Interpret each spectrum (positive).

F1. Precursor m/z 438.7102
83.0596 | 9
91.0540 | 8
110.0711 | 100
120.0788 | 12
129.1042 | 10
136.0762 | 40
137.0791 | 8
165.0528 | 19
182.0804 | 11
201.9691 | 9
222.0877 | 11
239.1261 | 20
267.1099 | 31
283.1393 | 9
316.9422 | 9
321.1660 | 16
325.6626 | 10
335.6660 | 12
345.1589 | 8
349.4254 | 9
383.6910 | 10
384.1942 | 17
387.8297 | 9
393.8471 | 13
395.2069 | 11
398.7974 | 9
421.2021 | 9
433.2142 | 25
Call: Small ions: 110.0711 C5H8N3+, 91.0540 C7H7+. Observed at 13.6 min.

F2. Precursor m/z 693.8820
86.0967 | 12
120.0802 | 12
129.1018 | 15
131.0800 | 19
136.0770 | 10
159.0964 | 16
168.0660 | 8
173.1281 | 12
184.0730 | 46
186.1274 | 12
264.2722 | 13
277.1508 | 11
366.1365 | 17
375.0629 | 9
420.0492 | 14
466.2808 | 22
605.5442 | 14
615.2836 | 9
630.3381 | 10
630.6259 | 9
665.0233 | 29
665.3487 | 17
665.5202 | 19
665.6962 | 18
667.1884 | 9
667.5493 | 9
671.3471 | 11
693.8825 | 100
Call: Small ions: 173.1281 C8H17N2O2+, 129.1018 C6H13N2O+, 120.0802 C8H10N+, 86.0967 C5H12N+. Observed at 13.4 min.

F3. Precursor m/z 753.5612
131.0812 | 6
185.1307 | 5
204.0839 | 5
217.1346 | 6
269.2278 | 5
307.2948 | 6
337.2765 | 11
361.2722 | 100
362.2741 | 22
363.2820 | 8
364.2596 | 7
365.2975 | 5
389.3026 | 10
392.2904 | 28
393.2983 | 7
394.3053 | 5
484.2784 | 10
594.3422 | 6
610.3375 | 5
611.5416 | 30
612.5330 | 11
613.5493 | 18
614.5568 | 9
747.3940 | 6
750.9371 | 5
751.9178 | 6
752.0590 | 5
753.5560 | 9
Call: Ion formula probably C43H79NO7P+. The selected precursor is its M+1 isotope peak. Observed at 13.5 min.

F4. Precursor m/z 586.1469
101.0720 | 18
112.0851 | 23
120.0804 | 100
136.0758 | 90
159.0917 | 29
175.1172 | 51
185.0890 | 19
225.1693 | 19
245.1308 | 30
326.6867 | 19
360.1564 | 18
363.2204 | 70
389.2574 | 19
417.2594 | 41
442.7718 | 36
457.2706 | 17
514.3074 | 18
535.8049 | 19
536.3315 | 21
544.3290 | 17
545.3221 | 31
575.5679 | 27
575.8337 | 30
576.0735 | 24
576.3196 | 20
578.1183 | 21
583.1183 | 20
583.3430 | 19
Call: Small ions: 159.0917 C10H11N2+, 136.0758 C8H10NO+, 120.0804 C8H10N+. Observed at 13.5 min.

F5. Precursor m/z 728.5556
136.0733 | 13
174.1353 | 9
184.0726 | 18
227.1750 | 9
248.9047 | 8
249.1577 | 11
307.2952 | 8
337.2699 | 46
338.2794 | 9
339.2885 | 100 [C21H39O3+]
340.2895 | 11
390.2756 | 7 [C20H41NO4P+]
392.2918 | 29 [C20H43NO4P+]
462.3030 | 12
586.5211 | 7
587.5425 | 13
588.5382 | 12
589.5566 | 19
619.1664 | 8
667.4134 | 7
675.6900 | 7
685.9370 | 8
688.4330 | 9
699.7955 | 8
715.6527 | 7
718.3814 | 7
720.5295 | 7
728.5630 | 10 [precursor]
Call: Ion formula probably C41H79NO7P+. Likely class: Glycerophospholipids. Observed at 13.5 min.

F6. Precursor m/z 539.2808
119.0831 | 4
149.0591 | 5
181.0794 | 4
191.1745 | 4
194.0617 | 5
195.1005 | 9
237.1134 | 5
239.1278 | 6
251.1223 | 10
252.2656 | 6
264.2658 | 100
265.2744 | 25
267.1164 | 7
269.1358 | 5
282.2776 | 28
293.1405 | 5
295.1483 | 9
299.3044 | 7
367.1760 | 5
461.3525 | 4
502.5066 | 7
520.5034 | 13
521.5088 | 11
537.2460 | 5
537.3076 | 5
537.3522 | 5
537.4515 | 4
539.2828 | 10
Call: Ion formula probably C26H44NaO10+. This spectrum alone may not be enough to confirm it. Some main peaks are unassigned, so the spectrum may be mixed. Observed at 12.6 min.

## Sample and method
Organism or sample type: Homo sapiens
MS platform: maXis
Method: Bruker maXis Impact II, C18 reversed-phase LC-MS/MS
Clinical group: cystic fibrosis
Extract: ethyl acetate and methanol
Material: sputum
Title: Longitudinal CF Sputum Samples
Repository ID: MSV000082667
